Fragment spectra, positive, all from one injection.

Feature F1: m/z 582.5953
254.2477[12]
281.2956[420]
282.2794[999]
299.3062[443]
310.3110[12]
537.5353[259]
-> [M+NH4]+ of C36H72N2O2; a weak lead is N-[2-(hexadecanoylamino)ethyl]octadecanamide, CCCCCCCCCCCCCCCCCC(=O)NCCNC(=O)CCCCCCCCCCCCCCC or something close to it. Estimated probability 0.65. RT = 11.5 min.
Possible structures for C36H72N2O2 [M+NH4]+ (probability): N-[2-(hexadecanoylamino)ethyl]octadecanamide, CCCCCCCCCCCCCCCCCC(=O)NCCNC(=O)CCCCCCCCCCCCCCC: 0.65 | something else: 0.35

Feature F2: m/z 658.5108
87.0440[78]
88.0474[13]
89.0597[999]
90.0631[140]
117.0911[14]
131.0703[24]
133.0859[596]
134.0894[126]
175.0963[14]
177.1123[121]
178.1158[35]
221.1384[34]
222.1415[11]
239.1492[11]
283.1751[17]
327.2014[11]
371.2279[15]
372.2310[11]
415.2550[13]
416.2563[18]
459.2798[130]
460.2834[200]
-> C33H72NO11+; most likely C33H68O11 as [M+NH4]+. No structure assigned. Likely class: Organooxygen compounds. Estimated probability 0.75. RT = 11.5 min.
Possible structures for C33H68O11 [M+NH4]+ (probability): CCCCCCCCCCCC(C)OCCOCCOCCOCCOCCOCCOCCOCCOCCOCCO: 0.21 | C13-Alcohol-10-ethoxylate, CCCCCCCCCCCCCOCCOCCOCCOCCOCCOCCOCCOCCOCCOCCO: 0.17 | something else: 0.62

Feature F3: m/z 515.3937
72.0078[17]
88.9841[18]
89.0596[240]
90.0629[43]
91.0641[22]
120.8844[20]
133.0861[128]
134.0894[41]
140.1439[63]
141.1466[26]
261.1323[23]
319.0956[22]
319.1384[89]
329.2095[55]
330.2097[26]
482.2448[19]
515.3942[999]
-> Best ion formula, uncertain: C27H56NaO7+. Another ion of the same compound would help confirm this. Estimated probability 0.59. RT = 11.5 min

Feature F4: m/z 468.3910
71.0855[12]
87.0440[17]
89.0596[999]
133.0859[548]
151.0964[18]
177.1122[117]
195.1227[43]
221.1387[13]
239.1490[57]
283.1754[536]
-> C24H54NO7+; most likely C24H50O7 as [M+NH4]+. No structure assigned. Likely class: Organooxygen compounds. Estimated probability 0.84. RT = 11.5 min.
Possible structures for C24H50O7 [M+NH4]+ (probability): Hexaethylene glycol monododecyl ether, CCCCCCCCCCCCOCCOCCOCCOCCOCCOCCO: 0.38 | CCCCCCCCCCC(C)OCCOCCOCCOCCOCCOCCO (in silico): 0.05 | something else: 0.57

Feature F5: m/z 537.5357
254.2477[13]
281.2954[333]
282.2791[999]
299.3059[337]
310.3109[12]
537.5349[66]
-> Likely N-[2-(hexadecanoylamino)ethyl]hexadecanamide, CCCCCCCCCCCCCCCC(=O)NCCNC(=O)CCCCCCCCCCCCCCC or a close isomer (C34H68N2O2, [M+H]+). Likely class: Fatty Acyls. Estimated probability 0.73. RT = 11.5 min.
Possible structures for C34H68N2O2 [M+H]+ (probability): N-[2-(hexadecanoylamino)ethyl]hexadecanamide, CCCCCCCCCCCCCCCC(=O)NCCNC(=O)CCCCCCCCCCCCCCC: 0.73 | 2-hexyl-N-[2-(2-hexyldecanoylamino)ethyl]decanamide, CCCCCCCCC(CCCCCC)C(=O)NCCNC(=O)C(CCCCCC)CCCCCCCC: 0.04 | something else: 0.23

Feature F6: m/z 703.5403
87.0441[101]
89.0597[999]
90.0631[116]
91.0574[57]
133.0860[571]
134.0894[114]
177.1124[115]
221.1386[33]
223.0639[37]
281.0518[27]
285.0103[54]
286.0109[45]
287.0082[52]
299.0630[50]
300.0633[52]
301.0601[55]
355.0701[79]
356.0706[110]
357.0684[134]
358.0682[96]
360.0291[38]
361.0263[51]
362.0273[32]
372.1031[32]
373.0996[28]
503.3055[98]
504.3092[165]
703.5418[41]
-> Low-mass fragments fit 133.0860 C6H13O3+, 89.0597 C4H9O2+, 87.0441 C4H7O2+. RT = 11.5 min

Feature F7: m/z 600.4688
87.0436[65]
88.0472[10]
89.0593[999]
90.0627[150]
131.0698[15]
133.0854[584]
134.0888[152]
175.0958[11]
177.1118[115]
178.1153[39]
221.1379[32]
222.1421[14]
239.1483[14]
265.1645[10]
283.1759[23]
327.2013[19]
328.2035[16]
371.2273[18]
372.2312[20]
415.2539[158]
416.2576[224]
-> Likely Polidocanol, CCCCCCCCCCCCOCCOCCOCCOCCOCCOCCOCCOCCOCCO or a close isomer (C30H62O10, [M+NH4]+). Likely class: Organooxygen compounds. Estimated probability 0.71. RT = 11.5 min.
Possible structures for C30H62O10 [M+NH4]+ (probability): Polidocanol, CCCCCCCCCCCCOCCOCCOCCOCCOCCOCCOCCOCCOCCO: 0.71 | something else: 0.29

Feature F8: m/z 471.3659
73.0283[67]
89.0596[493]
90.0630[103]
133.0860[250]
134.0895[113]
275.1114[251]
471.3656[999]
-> C25H52NaO6+; most likely C25H52O6 as [M+Na]+. No structure assigned. Another ion of the same compound would help confirm this. Estimated probability 0.81. RT = 11.5 min

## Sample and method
Source: Burkholderia
MS platform: Orbitrap ID-X
Medium: 2S4G
Extract: butanol
Method: Orbitrap ID-X LC-MS/MS
Data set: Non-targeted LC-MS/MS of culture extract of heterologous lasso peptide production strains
